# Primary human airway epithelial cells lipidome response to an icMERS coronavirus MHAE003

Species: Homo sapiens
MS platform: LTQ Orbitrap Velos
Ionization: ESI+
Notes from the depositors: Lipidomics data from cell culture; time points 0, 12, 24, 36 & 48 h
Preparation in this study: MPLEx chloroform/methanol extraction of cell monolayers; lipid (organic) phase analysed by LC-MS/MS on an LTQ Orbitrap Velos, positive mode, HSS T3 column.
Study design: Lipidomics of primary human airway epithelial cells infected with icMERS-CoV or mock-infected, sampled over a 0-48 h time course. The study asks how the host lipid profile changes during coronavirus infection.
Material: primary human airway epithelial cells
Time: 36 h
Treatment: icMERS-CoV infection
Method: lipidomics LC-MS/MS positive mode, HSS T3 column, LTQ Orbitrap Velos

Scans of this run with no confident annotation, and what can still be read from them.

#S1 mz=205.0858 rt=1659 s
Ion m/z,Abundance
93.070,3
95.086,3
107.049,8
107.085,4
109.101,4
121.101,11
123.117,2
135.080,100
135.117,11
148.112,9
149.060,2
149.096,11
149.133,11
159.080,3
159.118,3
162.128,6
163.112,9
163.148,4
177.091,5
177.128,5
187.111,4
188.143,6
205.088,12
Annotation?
Ion formula probably C12H13O3+. Estimated probability 0.51.
Peak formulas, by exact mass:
- 205.088: C12H13O3+ (precursor)
- 177.091: C11H13O2+
- 149.096: C10H13O+
- 135.080: C9H11O+
- 121.101: C9H13+
- 107.049: C7H7O+

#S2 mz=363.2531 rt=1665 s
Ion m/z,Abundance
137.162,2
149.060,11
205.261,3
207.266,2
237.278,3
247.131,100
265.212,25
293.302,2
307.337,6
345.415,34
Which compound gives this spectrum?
Ion C22H35O4+, likely [M+H]+ of C22H34O4; structure open.

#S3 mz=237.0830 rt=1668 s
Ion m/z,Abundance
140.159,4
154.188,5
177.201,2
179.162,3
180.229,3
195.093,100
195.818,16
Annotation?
Reads as calcium adduct ion (CaC8H21O3S+). A better scan would help confirm this. Estimated probability 0.91.

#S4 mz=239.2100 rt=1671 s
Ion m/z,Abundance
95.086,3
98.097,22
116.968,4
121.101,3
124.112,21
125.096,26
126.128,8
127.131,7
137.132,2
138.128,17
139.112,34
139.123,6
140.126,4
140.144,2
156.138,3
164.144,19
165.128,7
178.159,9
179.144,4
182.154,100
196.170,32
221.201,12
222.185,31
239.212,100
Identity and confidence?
Ion C14H27N2O+, likely [M+H]+ of C14H26N2O; structure open. Estimated probability 0.71.
Peak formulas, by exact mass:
- 239.212: C14H27N2O+ (precursor)
- 222.185: C14H24NO+
- 221.201: C14H25N2+
- 196.170: C12H22NO+
- 182.154: C11H20NO+
- 178.159: C12H20N+
- 165.128: C11H17O+
- 164.144: C11H18N+
- 139.123: C8H15N2+
- 139.112: C9H15O+
- 138.128: C9H16N+
- 126.128: C8H16N+
- 125.096: C8H13O+
- 124.112: C8H14N+
- 98.097: C6H12N+

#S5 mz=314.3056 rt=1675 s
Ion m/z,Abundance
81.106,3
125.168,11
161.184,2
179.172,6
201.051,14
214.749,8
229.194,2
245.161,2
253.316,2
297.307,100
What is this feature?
Ion formula probably C19H40NO2+. Much of the strong signal is not assigned to this ion.

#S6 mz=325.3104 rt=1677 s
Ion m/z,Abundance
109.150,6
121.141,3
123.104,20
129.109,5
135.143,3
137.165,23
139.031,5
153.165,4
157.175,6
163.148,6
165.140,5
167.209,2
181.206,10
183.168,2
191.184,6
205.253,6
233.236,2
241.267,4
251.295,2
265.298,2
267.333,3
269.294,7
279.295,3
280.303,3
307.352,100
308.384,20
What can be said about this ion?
Ion formula probably C21H41O2+. A better scan would help confirm this. Much of the strong signal is not assigned to this ion.

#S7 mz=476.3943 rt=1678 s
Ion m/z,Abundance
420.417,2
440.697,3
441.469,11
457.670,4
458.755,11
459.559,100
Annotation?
Ion formula probably C26H54NO6+. A better scan would help confirm this. Much of the strong signal is not assigned to this ion.

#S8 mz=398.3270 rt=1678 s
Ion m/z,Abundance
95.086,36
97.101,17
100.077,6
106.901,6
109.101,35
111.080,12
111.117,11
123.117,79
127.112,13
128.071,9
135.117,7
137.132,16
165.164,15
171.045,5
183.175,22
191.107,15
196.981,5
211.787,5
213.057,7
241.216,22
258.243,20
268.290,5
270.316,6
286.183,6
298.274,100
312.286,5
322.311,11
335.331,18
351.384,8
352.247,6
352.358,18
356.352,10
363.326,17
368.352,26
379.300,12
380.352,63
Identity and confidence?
Ion formula probably C23H44NO4+. Estimated probability 0.63.
Peak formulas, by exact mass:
- 322.311: C21H40NO+
- 298.274: C18H36NO2+
- 270.316: C18H40N+
- 258.243: C15H32NO2+
- 241.216: C15H29O2+
- 191.107: C12H15O2+
- 183.175: C12H23O+
- 165.164: C12H21+
- 137.132: C10H17+
- 135.117: C10H15+
- 128.071: C6H10NO2+
- 127.112: C8H15O+
- 123.117: C9H15+
- 111.117: C8H15+
- 111.080: C7H11O+
- 109.101: C8H13+
- 100.077: C5H10NO+
- 97.101: C7H13+
- 95.086: C7H11+

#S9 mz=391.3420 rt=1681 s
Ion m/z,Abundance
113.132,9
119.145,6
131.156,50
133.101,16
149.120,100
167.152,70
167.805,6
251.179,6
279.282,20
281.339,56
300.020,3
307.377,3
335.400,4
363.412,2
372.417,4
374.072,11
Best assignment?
The ion is C22H47O5+. A better scan would help confirm this. Much of the strong signal is not assigned to this ion.

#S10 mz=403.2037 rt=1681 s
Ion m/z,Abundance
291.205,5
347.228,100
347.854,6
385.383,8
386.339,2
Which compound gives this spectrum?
Ion formula probably C23H32O4P+. A better scan would help confirm this. Much of the strong signal is not assigned to this ion.

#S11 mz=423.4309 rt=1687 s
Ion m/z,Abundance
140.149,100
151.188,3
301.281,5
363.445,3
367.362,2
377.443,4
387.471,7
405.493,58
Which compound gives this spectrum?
Ion formula probably C27H55N2O+. A better scan would help confirm this. Much of the strong signal is not assigned to this ion.

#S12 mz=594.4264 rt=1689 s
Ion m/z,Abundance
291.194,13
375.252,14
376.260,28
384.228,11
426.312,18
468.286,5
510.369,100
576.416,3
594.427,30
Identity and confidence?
Formula candidates: C34H61NO5P+ (score 0.44, explains 100%); C36H56N3O4+ (score 0.09, explains 100%). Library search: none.

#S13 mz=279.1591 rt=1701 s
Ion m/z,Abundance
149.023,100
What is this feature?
Tentatively Dibutyl phthalate, CCCCOC(=O)c1ccccc1C(=O)OCCCC or a related isomer (C16H22O4, [M+H]+). Class: Benzene and substituted derivatives. Estimated probability 0.52.
Chance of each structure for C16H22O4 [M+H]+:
- 0.52 Dibutyl phthalate, CCCCOC(=O)c1ccccc1C(=O)OCCCC
- 0.07 Diisobutyl phthalate, CC(C)COC(=O)c1ccccc1C(=O)OCC(C)C
- 0.05 MEHP, CCCCC(CC)COC(=O)c1ccccc1C(=O)O
- 0.36 none of these
Peak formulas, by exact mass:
- 149.023: C8H5O3+

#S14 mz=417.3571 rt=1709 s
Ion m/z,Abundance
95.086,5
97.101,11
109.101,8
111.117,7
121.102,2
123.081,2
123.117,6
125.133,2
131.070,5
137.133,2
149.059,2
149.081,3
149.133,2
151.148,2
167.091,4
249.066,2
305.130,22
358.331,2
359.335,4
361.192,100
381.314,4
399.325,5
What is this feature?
Ion formula probably C24H49O5+. Much of the strong signal is not assigned to this ion.

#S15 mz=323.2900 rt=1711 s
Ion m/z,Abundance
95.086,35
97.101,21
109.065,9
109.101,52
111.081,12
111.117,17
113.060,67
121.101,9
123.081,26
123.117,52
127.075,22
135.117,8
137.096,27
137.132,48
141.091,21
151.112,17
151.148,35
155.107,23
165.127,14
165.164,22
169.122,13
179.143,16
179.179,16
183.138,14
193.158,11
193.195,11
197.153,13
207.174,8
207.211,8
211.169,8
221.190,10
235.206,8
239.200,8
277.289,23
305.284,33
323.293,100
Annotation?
Low-mass fragments fit 123.117 C9H15+, 121.101 C9H13+, 111.117 C8H15+, 109.101 C8H13+, 97.101 C7H13+, 95.086 C7H11+. No confident formula. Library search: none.

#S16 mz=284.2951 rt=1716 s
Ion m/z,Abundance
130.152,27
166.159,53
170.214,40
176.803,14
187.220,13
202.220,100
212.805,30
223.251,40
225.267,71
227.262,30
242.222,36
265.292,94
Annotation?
Ion C18H38NO+, likely [M+H]+ of C18H37NO; structure open. Much of the strong signal is not assigned to this ion.
